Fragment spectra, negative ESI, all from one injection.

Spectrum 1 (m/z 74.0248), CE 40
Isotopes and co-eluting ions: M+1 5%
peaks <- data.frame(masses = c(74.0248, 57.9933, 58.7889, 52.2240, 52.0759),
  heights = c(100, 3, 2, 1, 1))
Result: Best ion formula, uncertain: C2H4NO2-. Retention time: 1041 s.

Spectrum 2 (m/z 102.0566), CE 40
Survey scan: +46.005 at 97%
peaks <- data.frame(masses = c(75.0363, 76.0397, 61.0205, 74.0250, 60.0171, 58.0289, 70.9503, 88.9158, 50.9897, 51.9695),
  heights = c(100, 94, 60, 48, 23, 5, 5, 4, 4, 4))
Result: Mass differences fit C2H4 to 74.0250. Fragments with one fitting formula: 76.0397 C2H6NO2-, 74.0250 C2H4NO2-. Retention time: 1028 s.

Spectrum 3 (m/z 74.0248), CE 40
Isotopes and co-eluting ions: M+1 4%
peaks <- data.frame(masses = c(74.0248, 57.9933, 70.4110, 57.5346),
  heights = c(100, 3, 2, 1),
  annotation = c("precursor", "CNO2- (loss of CH4)", NA, NA))
Result: Best ion formula, uncertain: C2H4NO2-. This ion alone may not settle the call. (p = 0.86). Retention time: 995 s.

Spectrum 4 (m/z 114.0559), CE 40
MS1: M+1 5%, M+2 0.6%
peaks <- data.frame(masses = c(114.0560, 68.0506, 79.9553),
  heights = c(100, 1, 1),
  annotation = c("precursor", "C4H6N- (loss of CH2O2)", NA))
Result: The ion is C5H8NO2-. This scan alone may not settle the call. (p = 0.98). Retention time: 1138 s.

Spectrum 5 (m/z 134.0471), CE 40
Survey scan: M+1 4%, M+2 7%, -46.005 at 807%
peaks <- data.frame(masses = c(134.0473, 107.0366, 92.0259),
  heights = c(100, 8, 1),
  annotation = c("precursor", "C4H3N4- (loss of HCN)", "C4H2N3- (loss of CH2N2)"))
Result: The ion is C5H4N5-. (p = 1.00). Retention time: 1200 s.

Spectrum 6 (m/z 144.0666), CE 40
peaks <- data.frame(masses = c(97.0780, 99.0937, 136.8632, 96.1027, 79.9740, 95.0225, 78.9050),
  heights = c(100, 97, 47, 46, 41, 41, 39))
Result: C6H10NO3-; most likely C6H11NO3 as [M-H]-. No structure assigned. Some main peaks are unassigned, so the spectrum may be mixed. The spectrum may be mixed. Retention time: 1005 s.

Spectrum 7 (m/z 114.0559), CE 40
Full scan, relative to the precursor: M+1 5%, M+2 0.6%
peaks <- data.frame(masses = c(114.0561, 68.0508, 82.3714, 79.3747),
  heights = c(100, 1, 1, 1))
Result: The ion is C5H8NO2-. This scan alone may not settle the call. Retention time: 972 s.

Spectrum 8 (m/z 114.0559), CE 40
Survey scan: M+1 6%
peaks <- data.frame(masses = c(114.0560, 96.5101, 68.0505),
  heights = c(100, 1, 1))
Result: The ion is C5H8NO2-. This scan alone may not settle the call. Retention time: 1172 s.

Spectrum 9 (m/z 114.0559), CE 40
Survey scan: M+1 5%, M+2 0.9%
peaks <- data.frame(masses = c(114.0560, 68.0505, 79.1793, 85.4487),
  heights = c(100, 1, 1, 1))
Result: The ion is C5H8NO2-. This scan alone may not settle the call. Retention time: 1069 s.

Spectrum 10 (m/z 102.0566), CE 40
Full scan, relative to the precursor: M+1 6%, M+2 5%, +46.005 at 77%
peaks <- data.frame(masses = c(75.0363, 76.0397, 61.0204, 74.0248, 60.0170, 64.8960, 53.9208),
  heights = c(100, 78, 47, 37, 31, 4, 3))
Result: Mass differences fit C2H4 to 74.0248. Fragments with one fitting formula: 76.0397 C2H6NO2-, 74.0248 C2H4NO2-. Retention time: 1089 s.

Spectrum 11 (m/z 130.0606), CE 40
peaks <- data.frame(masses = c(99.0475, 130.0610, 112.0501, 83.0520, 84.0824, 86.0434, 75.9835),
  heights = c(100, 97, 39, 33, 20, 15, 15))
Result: Mass differences fit H2O to 112.0501. The spectrum may be mixed. Retention time: 1080 s.

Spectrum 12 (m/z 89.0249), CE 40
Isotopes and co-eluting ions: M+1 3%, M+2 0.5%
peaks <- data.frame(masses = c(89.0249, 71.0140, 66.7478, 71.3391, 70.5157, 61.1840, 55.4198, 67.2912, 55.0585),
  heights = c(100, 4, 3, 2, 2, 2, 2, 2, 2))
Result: C3H5O3-; most likely C3H6O3 as [M-H]-. No structure assigned. Retention time: 957 s.

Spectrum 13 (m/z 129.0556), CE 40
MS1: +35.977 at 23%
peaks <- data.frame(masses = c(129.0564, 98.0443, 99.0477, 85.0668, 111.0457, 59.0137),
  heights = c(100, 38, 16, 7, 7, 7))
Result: Mass differences fit H2O to 111.0457, CO2 to 85.0668. Fragments with one fitting formula: 59.0137 C2H3O2-. Retention time: 1226 s.

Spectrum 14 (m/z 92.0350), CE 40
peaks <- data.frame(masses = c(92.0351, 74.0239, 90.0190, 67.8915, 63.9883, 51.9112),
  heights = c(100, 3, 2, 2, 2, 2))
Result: Best ion formula, uncertain: C2H6NO3-. This ion alone may not settle the call. Retention time: 1057 s.

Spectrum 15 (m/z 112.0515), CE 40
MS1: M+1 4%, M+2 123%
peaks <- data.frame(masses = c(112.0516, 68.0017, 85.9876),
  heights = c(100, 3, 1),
  annotation = c("precursor", "C2N2O-•", NA))
Result: C4H6N3O-; most likely C4H7N3O as [M-H]-. No structure assigned. This scan alone may not settle the call. (p = 0.83). Retention time: 1000 s.

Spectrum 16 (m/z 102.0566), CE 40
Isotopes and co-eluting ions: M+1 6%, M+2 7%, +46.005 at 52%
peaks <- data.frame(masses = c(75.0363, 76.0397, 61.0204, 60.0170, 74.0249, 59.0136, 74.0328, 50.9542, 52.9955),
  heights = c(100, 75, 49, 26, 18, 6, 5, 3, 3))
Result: Mass differences fit C2H4 to 74.0249. Fragments with one fitting formula: 74.0249 C2H4NO2-, 59.0136 C2H3O2-. Retention time: 1153 s.

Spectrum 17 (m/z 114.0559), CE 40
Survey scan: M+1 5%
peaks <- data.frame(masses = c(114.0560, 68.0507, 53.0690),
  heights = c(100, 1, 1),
  annotation = c("precursor", "C4H6N- (loss of CH2O2)", NA))
Result: The ion is C5H8NO2-. This scan alone may not settle the call. (p = 0.98). Retention time: 1161 s.

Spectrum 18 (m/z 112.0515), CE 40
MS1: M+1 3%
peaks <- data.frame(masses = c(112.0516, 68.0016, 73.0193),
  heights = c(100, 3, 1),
  annotation = c("precursor", "C2N2O-•", NA))
Result: C4H6N3O-; most likely C4H7N3O as [M-H]-. No structure assigned. This scan alone may not settle the call. (p = 0.82). Retention time: 1131 s.

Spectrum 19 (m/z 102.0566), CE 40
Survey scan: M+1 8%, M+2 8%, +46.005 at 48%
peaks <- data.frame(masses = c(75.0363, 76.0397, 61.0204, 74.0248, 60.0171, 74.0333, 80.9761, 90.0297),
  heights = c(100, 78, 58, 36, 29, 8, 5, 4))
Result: Mass differences fit C2H4 to 74.0248. Fragments with one fitting formula: 74.0248 C2H4NO2-. Retention time: 1176 s.

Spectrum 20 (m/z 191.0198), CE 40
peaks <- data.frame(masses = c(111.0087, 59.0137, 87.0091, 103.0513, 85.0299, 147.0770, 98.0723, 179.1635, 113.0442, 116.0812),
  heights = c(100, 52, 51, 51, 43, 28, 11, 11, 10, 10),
  annotation = c("C5H3O3- (loss of CH4O4)", "C2H3O2-", "C3H3O3-", NA, "C4H5O2-", NA, NA, NA, NA, NA))
Result: Tentatively Citric acid, O=C(O)CC(O)(CC(=O)O)C(=O)O or a related isomer (C6H8O7, [M-H]-). (p = 0.57) The spectrum may be mixed. Retention time: 1215 s.
Ranked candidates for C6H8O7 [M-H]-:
Citric acid, O=C(O)CC(O)(CC(=O)O)C(=O)O 0.33
Glucaro-1,4-lactone, O=C1OC(C(O)C(=O)O)C(O)C1O 0.07
2-(dioxiran-3-ylmethyl)-2-hydroxybutanedioic acid, O=C(O)CC(O)(CC1OO1)C(=O)O 0.07
something else 0.53

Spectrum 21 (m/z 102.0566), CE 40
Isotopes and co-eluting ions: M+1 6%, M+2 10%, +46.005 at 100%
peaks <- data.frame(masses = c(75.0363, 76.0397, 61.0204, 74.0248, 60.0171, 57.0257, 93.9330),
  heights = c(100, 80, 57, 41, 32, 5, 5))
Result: Mass differences fit C2H4 to 74.0248. Fragments with one fitting formula: 76.0397 C2H6NO2-, 74.0248 C2H4NO2-. Retention time: 1054 s.

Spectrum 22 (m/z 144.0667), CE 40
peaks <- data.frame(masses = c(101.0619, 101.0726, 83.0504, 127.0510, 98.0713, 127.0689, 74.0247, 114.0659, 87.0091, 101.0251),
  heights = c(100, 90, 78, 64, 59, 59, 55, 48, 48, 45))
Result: The ion is C6H10NO3-. Some main peaks are unassigned, so the spectrum may be mixed. The spectrum may be mixed. Retention time: 1177 s.

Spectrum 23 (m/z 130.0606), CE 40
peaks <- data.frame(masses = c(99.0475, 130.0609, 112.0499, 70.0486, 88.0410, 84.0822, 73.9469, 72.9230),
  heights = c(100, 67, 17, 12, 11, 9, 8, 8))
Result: No confident match or formula. The spectrum may be mixed. Retention time: 1222 s.

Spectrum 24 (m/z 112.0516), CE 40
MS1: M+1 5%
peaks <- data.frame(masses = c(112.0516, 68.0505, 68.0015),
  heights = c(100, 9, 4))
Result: C4H6N3O-; most likely C4H7N3O as [M-H]-. No structure assigned. Retention time: 1223 s.

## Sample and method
Sample origin: Mus musculus
Mass spectrometer: Thermo Q Exactive Orbitrap
Genotype: wild type
Treatment: none (no isotopic labeling)
Material: embryonic stem cell derived eye organoids
Extract: 80% methanol
Strain: Rx-GFP knock-in EB5 embryonic stem cell line
Sample metadata: chromatography: HILIC; XBridge BEH Amide (100 x 3.0mm, 3.5um)
Dataset: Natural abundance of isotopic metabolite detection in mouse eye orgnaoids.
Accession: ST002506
